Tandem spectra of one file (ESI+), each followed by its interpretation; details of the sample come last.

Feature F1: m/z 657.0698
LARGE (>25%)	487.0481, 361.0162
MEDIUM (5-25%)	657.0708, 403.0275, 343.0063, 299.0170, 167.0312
Likely Corilagin, O=C(OC1OC2COC(=O)c3cc(O)c(O)c(O)c3-c3c(cc(O)c(O)c3O)C(=O)OC(C2O)C1O)c1cc(O)c(O)c(O)c1 or a close isomer (C27H22O18, [M+Na]+). Likely class: Tannins. Confidence 0.79. RT = 3.8 min.
Structure candidates for C27H22O18 [M+Na]+, most likely first: 0.38 Corilagin, O=C(OC1OC2COC(=O)c3cc(O)c(O)c(O)c3-c3c(cc(O)c(O)c3O)C(=O)OC(C2O)C1O)c1cc(O)c(O)c(O)c1; 0.10 Strictinin, O=C(OC1OC2COC(=O)c3cc(O)c(O)c(O)c3-c3c(cc(O)c(O)c3O)C(=O)OC2C(O)C1O)c1cc(O)c(O)c(O)c1; 0.04 O=C(OC(C(=O)CO)C1OC(=O)c2cc(O)c(O)c(O)c2-c2c(cc(O)c(O)c2O)C(=O)OCC1O)c1cc(O)c(O)c(O)c1; 0.03 Hippomannin A, O=CC(OC(=O)c1cc(O)c(O)c(O)c1)C(O)C1OC(=O)c2cc(O)c(O)c(O)c2-c2c(cc(O)c(O)c2O)C(=O)OCC1O; 0.45 none of these
Peak assignments: 167.0312 C6H8NaO4+; 299.0170 C13H8NaO7+; 343.0063 C14H8NaO9+; 361.0162 C14H10NaO10+; 403.0275 C16H12NaO11+; 487.0481 C20H16NaO13+; 657.0708 C27H22NaO18+ (precursor)

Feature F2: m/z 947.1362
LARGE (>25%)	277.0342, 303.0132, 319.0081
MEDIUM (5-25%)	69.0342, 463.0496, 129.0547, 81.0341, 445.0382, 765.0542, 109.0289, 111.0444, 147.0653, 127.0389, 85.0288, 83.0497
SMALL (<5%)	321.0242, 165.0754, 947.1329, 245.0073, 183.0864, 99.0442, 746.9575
Tentative composition C40H35O27+. Confidence 0.54. RT = 3.8 min.
Peak assignments: 69.0342 C4H5O+; 81.0341 C5H5O+; 83.0497 C5H7O+; 85.0288 C4H5O2+; 109.0289 C6H5O2+; 111.0444 C6H7O2+; 129.0547 C6H9O3+; 147.0653 C6H11O4+; 277.0342 C13H9O7+; 321.0242 C14H9O9+; 463.0496 C20H15O13+; 765.0542 C34H21O21+; 947.1329 C40H35O27+ (precursor)

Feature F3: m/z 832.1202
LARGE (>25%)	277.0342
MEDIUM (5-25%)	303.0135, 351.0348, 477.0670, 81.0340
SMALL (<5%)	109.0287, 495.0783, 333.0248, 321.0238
C35H30NO23+; most likely C35H26O23 as [M+NH4]+. No structure assigned. Confidence 0.90. RT = 3.8 min.
Peak assignments: 81.0340 C5H5O+; 109.0287 C6H5O2+; 277.0342 C13H9O7+; 351.0348 C15H11O10+; 477.0670 C21H17O13+; 495.0783 C21H19O14+

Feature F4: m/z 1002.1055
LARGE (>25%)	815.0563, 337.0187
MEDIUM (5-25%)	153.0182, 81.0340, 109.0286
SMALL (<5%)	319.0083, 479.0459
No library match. No formula scored well. Fragments with one fitting formula: 109.0286 C6H5O2+, 81.0340 C5H5O+. RT = 4.0 min

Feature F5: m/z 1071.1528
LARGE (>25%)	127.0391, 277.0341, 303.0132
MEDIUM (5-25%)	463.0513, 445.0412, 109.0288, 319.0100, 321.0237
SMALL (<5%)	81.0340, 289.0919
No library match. No formula scored well. Fragments with one fitting formula: 109.0288 C6H5O2+. RT = 4.0 min

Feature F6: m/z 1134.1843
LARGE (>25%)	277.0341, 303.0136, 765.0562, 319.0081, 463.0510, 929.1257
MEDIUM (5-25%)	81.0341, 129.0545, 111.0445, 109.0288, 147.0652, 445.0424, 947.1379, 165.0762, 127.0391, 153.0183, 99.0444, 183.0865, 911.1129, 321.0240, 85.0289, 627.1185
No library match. No formula scored well. Fragments with one fitting formula: 111.0445 C6H7O2+, 109.0288 C6H5O2+, 99.0444 C5H7O2+, 85.0289 C4H5O2+, 81.0341 C5H5O+. RT = 3.8 min

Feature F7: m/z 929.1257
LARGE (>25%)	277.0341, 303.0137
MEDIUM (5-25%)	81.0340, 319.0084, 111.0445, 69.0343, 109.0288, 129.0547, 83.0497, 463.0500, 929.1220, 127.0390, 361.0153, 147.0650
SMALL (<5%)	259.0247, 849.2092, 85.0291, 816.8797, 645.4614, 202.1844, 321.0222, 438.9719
Tentative composition C40H33O26+. Likely class: Tannins. Confidence 0.78. RT = 3.8 min.
Peak assignments: 69.0343 C4H5O+; 81.0340 C5H5O+; 83.0497 C5H7O+; 85.0291 C4H5O2+; 109.0288 C6H5O2+; 111.0445 C6H7O2+; 129.0547 C6H9O3+; 147.0650 C6H11O4+; 259.0247 C13H7O6+; 277.0341 C13H9O7+; 463.0500 C20H15O13+; 929.1220 C40H33O26+ (precursor)

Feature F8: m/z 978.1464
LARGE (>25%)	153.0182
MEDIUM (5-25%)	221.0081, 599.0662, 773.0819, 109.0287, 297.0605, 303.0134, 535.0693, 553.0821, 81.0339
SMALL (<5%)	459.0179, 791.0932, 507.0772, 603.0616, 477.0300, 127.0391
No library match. No formula scored well. Fragments with one fitting formula: 109.0287 C6H5O2+, 81.0339 C5H5O+. RT = 4.1 min

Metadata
Species: Punica granatum
Mass spectrometer: Orbitrap Fusion
Setting: botanical garden, adult live plants
Material: leaf
Project: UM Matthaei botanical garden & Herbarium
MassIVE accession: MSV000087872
